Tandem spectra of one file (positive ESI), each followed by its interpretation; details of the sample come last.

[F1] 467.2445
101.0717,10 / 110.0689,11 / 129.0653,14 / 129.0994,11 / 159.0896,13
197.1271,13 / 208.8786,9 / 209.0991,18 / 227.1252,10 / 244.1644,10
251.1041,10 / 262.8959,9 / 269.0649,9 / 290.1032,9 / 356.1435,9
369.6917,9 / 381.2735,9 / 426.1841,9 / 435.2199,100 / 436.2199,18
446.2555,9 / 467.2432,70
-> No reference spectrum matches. No formula scored well. Precursor loses CH4O to 435.2199. By mass alone: 101.0717 C4H9N2O+. Retention time: 3.4 min.

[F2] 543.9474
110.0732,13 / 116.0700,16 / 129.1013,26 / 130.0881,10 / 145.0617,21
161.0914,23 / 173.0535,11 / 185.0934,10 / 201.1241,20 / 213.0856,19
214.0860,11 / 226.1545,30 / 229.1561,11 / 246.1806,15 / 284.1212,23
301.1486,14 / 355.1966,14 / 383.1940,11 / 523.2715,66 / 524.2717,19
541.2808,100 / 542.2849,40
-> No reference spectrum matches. No formula scored well. By mass alone: 116.0700 C5H10NO2+. Retention time: 3.5 min.

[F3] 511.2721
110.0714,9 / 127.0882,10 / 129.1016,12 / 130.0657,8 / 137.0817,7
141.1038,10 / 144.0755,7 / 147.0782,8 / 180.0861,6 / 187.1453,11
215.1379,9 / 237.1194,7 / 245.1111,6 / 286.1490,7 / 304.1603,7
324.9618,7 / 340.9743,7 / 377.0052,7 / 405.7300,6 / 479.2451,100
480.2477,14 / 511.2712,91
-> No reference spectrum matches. No formula scored well. Precursor loses CH4O to 479.2451. By mass alone: 144.0755 C5H10N3O2+, 130.0657 C9H8N+. Retention time: 3.6 min.

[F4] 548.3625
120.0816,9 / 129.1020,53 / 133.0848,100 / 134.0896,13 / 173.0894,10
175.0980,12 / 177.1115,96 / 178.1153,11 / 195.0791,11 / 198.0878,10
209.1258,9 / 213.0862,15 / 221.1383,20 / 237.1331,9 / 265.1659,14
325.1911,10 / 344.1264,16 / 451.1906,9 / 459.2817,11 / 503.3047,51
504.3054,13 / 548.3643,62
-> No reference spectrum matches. No formula scored well. Precursor loses C2H7N to 503.3047. By mass alone: 120.0816 C8H10N+. Retention time: 3.7 min.

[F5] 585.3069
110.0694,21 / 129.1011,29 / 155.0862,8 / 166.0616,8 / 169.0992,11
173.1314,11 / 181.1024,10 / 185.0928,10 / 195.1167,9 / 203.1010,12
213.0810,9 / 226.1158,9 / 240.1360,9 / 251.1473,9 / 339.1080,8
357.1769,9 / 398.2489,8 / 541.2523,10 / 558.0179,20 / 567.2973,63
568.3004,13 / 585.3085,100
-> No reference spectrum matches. No formula scored well. Precursor loses H2O to 567.2973. By mass alone: 155.0862 C12H11+. Retention time: 3.7 min.

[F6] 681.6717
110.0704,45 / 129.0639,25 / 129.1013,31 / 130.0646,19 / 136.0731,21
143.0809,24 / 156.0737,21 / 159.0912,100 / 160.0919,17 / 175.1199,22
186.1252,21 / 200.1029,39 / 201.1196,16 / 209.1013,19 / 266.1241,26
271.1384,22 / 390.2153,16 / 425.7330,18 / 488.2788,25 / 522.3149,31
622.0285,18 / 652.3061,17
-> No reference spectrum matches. No formula scored well. By mass alone: 130.0646 C9H8N+. Commonly read as 130.0646 (indole methylene), though other structures fit. Retention time: 3.7 min.

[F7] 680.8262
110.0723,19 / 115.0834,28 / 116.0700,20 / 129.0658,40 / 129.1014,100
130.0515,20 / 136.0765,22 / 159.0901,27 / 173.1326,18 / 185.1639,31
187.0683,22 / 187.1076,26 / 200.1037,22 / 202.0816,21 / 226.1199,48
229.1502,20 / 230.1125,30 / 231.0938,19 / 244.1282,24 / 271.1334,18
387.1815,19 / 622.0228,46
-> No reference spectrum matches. No formula scored well. By mass alone: 173.1326 C13H17+, 136.0765 C8H10NO+, 116.0700 C5H10NO2+. Commonly read as 136.0765 (tyrosine immonium), though other structures fit. Retention time: 3.8 min.

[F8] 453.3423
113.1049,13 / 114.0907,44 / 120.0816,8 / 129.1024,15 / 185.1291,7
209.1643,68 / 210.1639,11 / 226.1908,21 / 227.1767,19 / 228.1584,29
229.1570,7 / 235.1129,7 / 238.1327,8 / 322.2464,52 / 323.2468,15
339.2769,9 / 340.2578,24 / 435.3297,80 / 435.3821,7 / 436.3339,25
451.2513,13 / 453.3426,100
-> Fragment formulas: 435.3297 C24H43N4O3+, 209.1643 C12H21N2O+. Best ion formula, uncertain: C24H45N4O4+. Confidence 0.56. Retention time: 3.8 min.

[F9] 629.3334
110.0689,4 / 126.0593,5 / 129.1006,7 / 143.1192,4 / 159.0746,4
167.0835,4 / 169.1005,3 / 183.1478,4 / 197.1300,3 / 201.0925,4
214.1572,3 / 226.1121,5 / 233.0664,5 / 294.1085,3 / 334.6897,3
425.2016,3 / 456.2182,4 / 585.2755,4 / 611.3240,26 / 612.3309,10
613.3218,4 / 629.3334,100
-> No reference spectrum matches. No formula scored well. Precursor loses H2O to 611.3240. By mass alone: 169.1005 C13H13+. Retention time: 3.8 min.

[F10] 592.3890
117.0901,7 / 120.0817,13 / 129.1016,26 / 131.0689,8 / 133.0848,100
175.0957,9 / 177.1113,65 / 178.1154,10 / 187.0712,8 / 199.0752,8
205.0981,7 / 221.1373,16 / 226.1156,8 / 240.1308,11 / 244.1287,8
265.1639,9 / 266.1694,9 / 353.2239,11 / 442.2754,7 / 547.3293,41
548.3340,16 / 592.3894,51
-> Tentatively OCCOCCOCCOCCOCCOCCCCOCCOCCOCCOCCOCCOCCO or a related isomer (C26H54O13, [M+NH4]+). Class: Organooxygen compounds. Confidence 0.50. Retention time: 3.8 min.
Candidates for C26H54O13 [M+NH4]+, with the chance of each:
  OCCOCCOCCOCCOCCOCCCCOCCOCCOCCOCCOCCOCCO 0.40
  none of these 0.60

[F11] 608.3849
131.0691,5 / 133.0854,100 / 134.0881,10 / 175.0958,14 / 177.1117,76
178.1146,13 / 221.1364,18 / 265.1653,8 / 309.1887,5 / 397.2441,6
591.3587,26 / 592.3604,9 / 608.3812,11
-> Fragment formulas: 177.1117 C8H17O4+, 133.0854 C6H13O3+. Likely HO-PEG13-OH, OCCOCCOCCOCCOCCOCCOCCOCCOCCOCCOCCOCCOCCO (C26H54O14, [M+NH4]+). Confidence 0.83. Retention time: 3.9 min.
Candidates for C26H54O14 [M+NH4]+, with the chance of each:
  HO-PEG13-OH, OCCOCCOCCOCCOCCOCCOCCOCCOCCOCCOCCOCCOCCO 0.83
  none of these 0.17

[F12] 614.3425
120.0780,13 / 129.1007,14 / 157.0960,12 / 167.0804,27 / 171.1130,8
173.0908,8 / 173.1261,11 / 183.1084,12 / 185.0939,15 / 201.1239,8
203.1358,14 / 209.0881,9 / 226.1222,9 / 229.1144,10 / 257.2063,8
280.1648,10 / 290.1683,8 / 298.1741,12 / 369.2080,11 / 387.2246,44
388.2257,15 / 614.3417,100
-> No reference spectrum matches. No formula scored well. Retention time: 4.0 min.

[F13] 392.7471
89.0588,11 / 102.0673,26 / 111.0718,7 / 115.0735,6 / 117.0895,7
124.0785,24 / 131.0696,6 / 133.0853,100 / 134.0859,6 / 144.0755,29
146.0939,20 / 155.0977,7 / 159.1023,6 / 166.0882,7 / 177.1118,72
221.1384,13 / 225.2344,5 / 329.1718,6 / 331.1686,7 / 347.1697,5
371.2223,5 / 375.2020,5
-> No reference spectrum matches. No formula scored well. By mass alone: 144.0755 C5H10N3O2+, 89.0588 C4H9O2+. Retention time: 4.4 min.

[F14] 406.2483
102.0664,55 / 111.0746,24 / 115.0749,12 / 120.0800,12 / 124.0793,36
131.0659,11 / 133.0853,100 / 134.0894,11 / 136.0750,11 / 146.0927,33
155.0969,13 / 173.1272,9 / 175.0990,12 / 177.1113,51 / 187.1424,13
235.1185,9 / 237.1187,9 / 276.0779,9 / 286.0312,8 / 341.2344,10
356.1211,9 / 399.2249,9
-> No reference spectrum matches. No formula scored well. Retention time: 4.5 min.

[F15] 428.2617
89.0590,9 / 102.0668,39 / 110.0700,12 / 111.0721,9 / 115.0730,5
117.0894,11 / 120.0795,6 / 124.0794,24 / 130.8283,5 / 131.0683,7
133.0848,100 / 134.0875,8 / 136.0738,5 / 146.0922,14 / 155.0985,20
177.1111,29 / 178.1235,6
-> Best ion formula, uncertain: C22H38NO7+. The call may need more than this one scan. Confidence 0.63. Retention time: 4.5 min.

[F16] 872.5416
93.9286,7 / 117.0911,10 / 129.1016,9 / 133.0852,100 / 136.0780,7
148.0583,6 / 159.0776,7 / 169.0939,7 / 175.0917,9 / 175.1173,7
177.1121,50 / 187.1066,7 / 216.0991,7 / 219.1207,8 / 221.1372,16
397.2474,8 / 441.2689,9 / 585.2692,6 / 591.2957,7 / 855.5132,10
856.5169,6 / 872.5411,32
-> Likely OCCOCCOCCOCCOCCOCCOCCOCCOCCOCCOCCOCCOCCOCCOCCOCCOCCOCCOCCO (C38H78O20, [M+NH4]+). Confidence 0.73. Retention time: 4.6 min.
Candidates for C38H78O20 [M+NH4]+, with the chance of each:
  OCCOCCOCCOCCOCCOCCOCCOCCOCCOCCOCCOCCOCCOCCOCCOCCOCCOCCOCCO 0.73
  none of these 0.27

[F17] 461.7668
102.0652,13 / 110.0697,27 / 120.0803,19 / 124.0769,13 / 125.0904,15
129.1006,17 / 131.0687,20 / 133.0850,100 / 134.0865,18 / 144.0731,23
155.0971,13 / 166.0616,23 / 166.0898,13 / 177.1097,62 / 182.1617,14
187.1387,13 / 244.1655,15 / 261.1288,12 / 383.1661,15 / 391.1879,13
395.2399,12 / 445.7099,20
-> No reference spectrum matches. No formula scored well. By mass alone: 120.0803 C8H10N+. Commonly read as 120.0803 (phenylalanine immonium), though other structures fit. Retention time: 4.6 min.

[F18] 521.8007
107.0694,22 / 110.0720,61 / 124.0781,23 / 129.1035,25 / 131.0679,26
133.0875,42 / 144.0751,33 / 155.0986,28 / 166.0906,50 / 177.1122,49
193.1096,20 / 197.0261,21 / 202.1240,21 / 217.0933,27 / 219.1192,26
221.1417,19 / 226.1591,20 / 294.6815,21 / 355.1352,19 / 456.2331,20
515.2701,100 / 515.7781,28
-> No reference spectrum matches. No formula scored well. By mass alone: 144.0751 C5H10N3O2+, 107.0694 C4H11O3+. Retention time: 4.6 min.

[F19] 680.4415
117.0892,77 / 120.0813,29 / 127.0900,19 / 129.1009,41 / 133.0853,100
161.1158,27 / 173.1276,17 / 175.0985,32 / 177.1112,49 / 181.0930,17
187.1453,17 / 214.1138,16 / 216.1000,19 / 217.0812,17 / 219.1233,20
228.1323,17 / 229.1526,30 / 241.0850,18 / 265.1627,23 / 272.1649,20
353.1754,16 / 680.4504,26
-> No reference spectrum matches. No formula scored well. By mass alone: 120.0813 C8H10N+. Commonly read as 120.0813 (phenylalanine immonium), though other structures fit. Retention time: 4.7 min.

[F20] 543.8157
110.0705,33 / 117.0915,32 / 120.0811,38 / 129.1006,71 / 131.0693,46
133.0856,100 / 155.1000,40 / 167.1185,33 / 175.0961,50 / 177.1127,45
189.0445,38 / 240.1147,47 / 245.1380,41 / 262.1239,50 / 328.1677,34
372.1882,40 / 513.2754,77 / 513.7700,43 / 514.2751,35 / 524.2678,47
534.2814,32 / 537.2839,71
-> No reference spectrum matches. No formula scored well. By mass alone: 167.1185 C9H15N2O+, 120.0811 C8H10N+, 117.0915 C6H13O2+. Commonly read as 120.0811 (phenylalanine immonium), though other structures fit. Retention time: 4.7 min.

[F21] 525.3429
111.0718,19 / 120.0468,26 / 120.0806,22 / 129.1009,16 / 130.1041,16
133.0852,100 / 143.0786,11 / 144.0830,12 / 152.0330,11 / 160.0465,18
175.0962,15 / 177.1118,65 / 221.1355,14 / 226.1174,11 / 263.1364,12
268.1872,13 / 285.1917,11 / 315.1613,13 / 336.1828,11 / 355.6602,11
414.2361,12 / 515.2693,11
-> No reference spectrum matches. No formula scored well. By mass alone: 120.0806 C8H10N+. Commonly read as 120.0806 (phenylalanine immonium), though other structures fit. Retention time: 4.8 min.

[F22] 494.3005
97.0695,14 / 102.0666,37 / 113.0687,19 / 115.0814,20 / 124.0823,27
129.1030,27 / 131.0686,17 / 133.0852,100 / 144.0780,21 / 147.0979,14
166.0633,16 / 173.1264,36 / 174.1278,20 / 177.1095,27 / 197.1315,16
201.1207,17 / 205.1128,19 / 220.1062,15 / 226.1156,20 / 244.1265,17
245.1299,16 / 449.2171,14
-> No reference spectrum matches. No formula scored well. By mass alone: 174.1278 C12H16N+, 129.1030 C6H13N2O+. Retention time: 4.8 min.

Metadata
Source: Homo sapiens
Mass spectrometer: maXis
Preparation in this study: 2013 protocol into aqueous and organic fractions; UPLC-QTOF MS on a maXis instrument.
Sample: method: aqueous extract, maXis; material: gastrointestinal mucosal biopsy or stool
Study: Human dataset
